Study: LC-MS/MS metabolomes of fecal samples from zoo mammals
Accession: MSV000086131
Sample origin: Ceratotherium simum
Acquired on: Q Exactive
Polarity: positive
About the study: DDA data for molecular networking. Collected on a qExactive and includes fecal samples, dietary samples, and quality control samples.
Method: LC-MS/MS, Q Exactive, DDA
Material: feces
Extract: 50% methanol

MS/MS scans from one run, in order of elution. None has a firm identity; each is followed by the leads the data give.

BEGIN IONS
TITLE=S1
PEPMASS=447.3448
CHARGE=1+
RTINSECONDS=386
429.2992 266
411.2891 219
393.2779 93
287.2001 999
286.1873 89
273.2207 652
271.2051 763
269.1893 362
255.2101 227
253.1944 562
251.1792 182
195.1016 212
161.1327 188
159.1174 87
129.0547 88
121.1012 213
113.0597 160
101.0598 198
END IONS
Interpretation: Ion formula C28H47O4+; adduct and structure open. This scan alone may not settle the call. (p = 0.92).
Assigned peaks: m/z 287.2001 C19H27O2+; m/z 273.2207 C19H29O+; m/z 271.2051 C19H27O+; m/z 255.2101 C19H27+; m/z 195.1016 C11H15O3+; m/z 161.1327 C12H17+; m/z 159.1174 C12H15+; m/z 129.0547 C6H9O3+; m/z 121.1012 C9H13+; m/z 113.0597 C6H9O2+; m/z 101.0598 C5H9O2+

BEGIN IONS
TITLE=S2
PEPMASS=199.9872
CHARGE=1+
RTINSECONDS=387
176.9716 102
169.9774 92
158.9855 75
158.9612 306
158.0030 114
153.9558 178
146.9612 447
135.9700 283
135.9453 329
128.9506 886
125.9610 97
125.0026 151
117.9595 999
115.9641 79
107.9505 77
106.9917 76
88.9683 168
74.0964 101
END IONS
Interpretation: Likely inorganic or metal-containing ion. (p = 0.80)

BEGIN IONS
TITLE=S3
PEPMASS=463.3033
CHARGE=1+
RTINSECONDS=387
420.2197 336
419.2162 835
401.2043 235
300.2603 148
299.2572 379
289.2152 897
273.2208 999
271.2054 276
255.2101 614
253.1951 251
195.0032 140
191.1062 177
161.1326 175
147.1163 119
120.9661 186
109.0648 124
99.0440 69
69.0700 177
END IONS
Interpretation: Ion formula probably C27H43O6+. (p = 0.70).
Assigned peaks: m/z 299.2572 C18H35O3+; m/z 289.2152 C19H29O2+; m/z 273.2208 C19H29O+; m/z 271.2054 C19H27O+; m/z 255.2101 C19H27+; m/z 253.1951 C19H25+; m/z 191.1062 C12H15O2+; m/z 161.1326 C12H17+; m/z 147.1163 C11H15+; m/z 109.0648 C7H9O+; m/z 99.0440 C5H7O2+; m/z 69.0700 C5H9+

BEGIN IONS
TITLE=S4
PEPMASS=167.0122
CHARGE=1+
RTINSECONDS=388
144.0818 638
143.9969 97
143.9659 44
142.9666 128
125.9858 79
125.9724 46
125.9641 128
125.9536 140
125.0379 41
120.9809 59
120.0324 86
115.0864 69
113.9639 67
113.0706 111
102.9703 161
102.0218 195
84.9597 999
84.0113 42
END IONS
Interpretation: Likely calcium adduct ion: CaC5H7N2O2+. (p = 0.60)

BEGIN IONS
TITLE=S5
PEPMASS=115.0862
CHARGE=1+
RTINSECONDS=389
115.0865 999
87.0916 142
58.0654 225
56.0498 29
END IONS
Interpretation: Likely formula C5H10N2O ([M+H]+, ion C5H11N2O+). (p = 0.90).
Candidates for C5H10N2O [M+H]+, with the chance of each: 0.34 1,3-Dimethyl-2-imidazolidinone, CN1CCN(C)C1=O; 0.07 1-methylpiperazin-2-one, CN1CCNCC1=O; 0.59 none of these
Assigned peaks: m/z 115.0865 C5H11N2O+ (precursor); m/z 87.0916 C4H11N2+; m/z 58.0654 C3H8N+; m/z 56.0498 C3H6N+

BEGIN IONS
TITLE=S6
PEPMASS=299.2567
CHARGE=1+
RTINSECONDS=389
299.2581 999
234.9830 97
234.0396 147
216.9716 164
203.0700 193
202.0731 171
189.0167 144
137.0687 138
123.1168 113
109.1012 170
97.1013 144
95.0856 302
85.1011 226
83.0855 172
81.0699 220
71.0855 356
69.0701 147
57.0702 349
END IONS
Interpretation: Probably MG 15:0, C18H36O4, as [M+H-H2O]+. (p = 0.76).
Assigned peaks: m/z 299.2581 C18H35O3+ (precursor); m/z 123.1168 C9H15+; m/z 109.1012 C8H13+; m/z 97.1013 C7H13+; m/z 95.0856 C7H11+; m/z 85.1011 C6H13+; m/z 83.0855 C6H11+; m/z 81.0699 C6H9+; m/z 71.0855 C5H11+; m/z 69.0701 C5H9+; m/z 57.0702 C4H9+

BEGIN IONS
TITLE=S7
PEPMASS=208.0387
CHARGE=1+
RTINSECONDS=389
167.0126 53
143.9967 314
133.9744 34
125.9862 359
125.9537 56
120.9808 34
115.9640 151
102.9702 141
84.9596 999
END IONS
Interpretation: Likely calcium adduct ion: CaC7H10N3O2+. (p = 0.80)

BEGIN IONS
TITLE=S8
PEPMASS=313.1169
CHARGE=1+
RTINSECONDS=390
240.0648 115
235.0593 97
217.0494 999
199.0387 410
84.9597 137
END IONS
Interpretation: Formula candidates: C17H17N2O4+ (score 0.87, explains 63%). Top candidate: [M+H]+ of C17H16N2O4. Assuming C17H17N2O4+: fragments: 240.0648 C14H10NO3+, 217.0494 C12H9O4+, 199.0387 C12H7O3+.

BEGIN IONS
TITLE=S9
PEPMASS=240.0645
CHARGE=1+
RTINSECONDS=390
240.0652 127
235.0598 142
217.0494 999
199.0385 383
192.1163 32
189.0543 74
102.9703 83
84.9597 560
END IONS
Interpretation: Likely calcium adduct ion: CaC8H14N3O3+. (p = 0.84)

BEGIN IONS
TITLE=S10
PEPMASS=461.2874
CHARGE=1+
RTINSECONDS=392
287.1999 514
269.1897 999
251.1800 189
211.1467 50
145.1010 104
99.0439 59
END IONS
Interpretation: Likely formula C27H40O6 ([M+H]+, ion C27H41O6+). Likely class: Steroids and steroid derivatives. (p = 0.85).
Assigned peaks: m/z 287.1999 C19H27O2+; m/z 269.1897 C19H25O+; m/z 251.1800 C19H23+; m/z 145.1010 C11H13+; m/z 99.0439 C5H7O2+

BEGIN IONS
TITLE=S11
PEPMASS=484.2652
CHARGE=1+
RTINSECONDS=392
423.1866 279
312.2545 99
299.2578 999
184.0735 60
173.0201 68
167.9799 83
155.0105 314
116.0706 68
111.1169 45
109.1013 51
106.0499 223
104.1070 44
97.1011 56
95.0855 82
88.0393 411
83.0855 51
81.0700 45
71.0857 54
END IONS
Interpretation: A weak lead: LPS 15:0, C21H42NO9P, [M+H]+. (p = 0.63).
Assigned peaks: m/z 299.2578 C18H35O3+; m/z 184.0735 C5H15NO4P+; m/z 173.0201 C3H10O6P+; m/z 155.0105 C3H8O5P+; m/z 116.0706 C5H10NO2+; m/z 111.1169 C8H15+; m/z 109.1013 C8H13+; m/z 106.0499 C3H8NO3+; m/z 104.1070 C5H14NO+; m/z 97.1011 C7H13+; m/z 95.0855 C7H11+; m/z 88.0393 C3H6NO2+; m/z 83.0855 C6H11+; m/z 81.0700 C6H9+; m/z 71.0857 C5H11+

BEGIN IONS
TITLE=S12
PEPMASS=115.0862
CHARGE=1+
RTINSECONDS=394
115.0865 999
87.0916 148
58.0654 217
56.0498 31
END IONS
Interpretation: Likely formula C5H10N2O ([M+H]+, ion C5H11N2O+). (p = 0.90).
Candidates for C5H10N2O [M+H]+, with the chance of each: 0.34 1,3-Dimethyl-2-imidazolidinone, CN1CCN(C)C1=O; 0.07 1-methylpiperazin-2-one, CN1CCNCC1=O; 0.59 none of these
Assigned peaks: m/z 115.0865 C5H11N2O+ (precursor); m/z 87.0916 C4H11N2+; m/z 58.0654 C3H8N+; m/z 56.0498 C3H6N+

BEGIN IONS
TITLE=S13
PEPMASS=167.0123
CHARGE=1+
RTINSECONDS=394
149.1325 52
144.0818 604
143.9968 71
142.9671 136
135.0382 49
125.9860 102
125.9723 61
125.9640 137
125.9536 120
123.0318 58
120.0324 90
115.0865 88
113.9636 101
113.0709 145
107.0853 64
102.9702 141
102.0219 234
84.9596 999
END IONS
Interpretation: Likely calcium adduct ion: CaC5H7N2O2+. (p = 0.60)

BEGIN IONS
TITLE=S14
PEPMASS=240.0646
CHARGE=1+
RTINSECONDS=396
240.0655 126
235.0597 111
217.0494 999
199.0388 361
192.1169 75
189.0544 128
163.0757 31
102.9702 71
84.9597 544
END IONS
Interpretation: Likely calcium adduct ion: CaC8H14N3O3+. (p = 0.84)

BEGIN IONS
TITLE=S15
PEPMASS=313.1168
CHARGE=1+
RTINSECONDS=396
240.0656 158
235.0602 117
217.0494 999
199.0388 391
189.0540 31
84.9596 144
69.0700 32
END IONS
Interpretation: Formula candidates: C17H17N2O4+ (score 0.83, explains 77%). Top candidate: [M+H]+ of C17H16N2O4. Assuming C17H17N2O4+: main product ions: 240.0656 C14H10NO3+, 217.0494 C12H9O4+, 199.0388 C12H7O3+.

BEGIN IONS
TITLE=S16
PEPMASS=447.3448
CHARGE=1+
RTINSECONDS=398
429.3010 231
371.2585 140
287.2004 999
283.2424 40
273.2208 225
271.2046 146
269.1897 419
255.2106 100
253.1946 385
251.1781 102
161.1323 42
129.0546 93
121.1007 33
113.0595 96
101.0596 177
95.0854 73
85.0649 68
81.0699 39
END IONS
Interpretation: Ion formula C28H47O4+; adduct and structure open. This scan alone may not settle the call. (p = 0.93).
Assigned peaks: m/z 287.2004 C19H27O2+; m/z 283.2424 C21H31+; m/z 273.2208 C19H29O+; m/z 271.2046 C19H27O+; m/z 255.2106 C19H27+; m/z 161.1323 C12H17+; m/z 129.0546 C6H9O3+; m/z 113.0595 C6H9O2+; m/z 101.0596 C5H9O2+; m/z 95.0854 C7H11+; m/z 85.0649 C5H9O+

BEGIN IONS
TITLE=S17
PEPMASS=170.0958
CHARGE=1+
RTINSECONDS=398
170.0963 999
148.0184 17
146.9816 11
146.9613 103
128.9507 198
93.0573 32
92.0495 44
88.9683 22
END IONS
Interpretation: Ion formula C12H12N+; adduct and structure open.

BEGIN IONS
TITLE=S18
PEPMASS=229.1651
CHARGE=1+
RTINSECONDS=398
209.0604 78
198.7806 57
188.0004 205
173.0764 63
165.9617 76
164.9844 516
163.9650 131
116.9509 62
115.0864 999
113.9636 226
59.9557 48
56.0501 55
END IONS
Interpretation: Ion formula C10H21N4O2+; adduct and structure open.

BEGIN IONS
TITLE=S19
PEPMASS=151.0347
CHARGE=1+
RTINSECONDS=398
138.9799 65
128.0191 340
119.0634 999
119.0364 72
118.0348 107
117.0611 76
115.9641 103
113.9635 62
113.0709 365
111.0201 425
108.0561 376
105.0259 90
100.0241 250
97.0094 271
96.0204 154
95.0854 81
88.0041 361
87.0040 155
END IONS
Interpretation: Unassigned.

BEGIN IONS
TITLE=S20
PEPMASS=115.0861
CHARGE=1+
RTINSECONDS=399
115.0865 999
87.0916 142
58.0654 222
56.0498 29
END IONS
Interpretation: Likely formula C5H10N2O ([M+H]+, ion C5H11N2O+). (p = 0.90).
Candidates for C5H10N2O [M+H]+, with the chance of each: 0.34 1,3-Dimethyl-2-imidazolidinone, CN1CCN(C)C1=O; 0.07 1-methylpiperazin-2-one, CN1CCNCC1=O; 0.59 none of these
Assigned peaks: m/z 115.0865 C5H11N2O+ (precursor); m/z 87.0916 C4H11N2+; m/z 58.0654 C3H8N+; m/z 56.0498 C3H6N+

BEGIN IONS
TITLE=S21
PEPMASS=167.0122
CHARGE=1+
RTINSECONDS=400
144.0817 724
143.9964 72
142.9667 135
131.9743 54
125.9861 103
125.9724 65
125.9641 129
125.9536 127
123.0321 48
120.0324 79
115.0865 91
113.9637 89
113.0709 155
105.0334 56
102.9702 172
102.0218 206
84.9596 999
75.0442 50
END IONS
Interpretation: Likely calcium adduct ion: CaC5H7N2O2+. (p = 0.60)

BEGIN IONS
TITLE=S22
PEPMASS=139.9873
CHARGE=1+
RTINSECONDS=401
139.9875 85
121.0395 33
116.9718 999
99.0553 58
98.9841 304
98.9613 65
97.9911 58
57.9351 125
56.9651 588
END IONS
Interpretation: Likely inorganic or metal-containing ion. (p = 0.80)

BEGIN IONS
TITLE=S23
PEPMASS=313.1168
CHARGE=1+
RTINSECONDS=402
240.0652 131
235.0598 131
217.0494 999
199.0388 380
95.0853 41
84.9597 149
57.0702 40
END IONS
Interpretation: Formula candidates: C17H17N2O4+ (score 0.77, explains 76%). Top candidate: [M+H]+ of C17H16N2O4. Assuming C17H17N2O4+: fragment formulas: 240.0652 C14H10NO3+, 217.0494 C12H9O4+, 199.0388 C12H7O3+, 95.0853 C7H11+, 57.0702 C4H9+.

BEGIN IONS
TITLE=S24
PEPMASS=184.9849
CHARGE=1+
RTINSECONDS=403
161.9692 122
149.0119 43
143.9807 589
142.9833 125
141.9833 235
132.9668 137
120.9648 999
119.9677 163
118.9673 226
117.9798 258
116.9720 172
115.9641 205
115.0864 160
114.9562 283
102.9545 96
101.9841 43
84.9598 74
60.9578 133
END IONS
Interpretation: Likely inorganic or metal-containing ion. (p = 0.80)

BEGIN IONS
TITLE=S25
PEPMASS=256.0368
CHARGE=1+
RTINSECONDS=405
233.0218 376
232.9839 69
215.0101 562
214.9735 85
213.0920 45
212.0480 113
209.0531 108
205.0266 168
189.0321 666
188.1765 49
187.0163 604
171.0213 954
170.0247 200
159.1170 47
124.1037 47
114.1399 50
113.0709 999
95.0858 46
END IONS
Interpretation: Neutral losses: CO2 to 212.0480. By mass alone: 113.0709 C5H9N2O+.
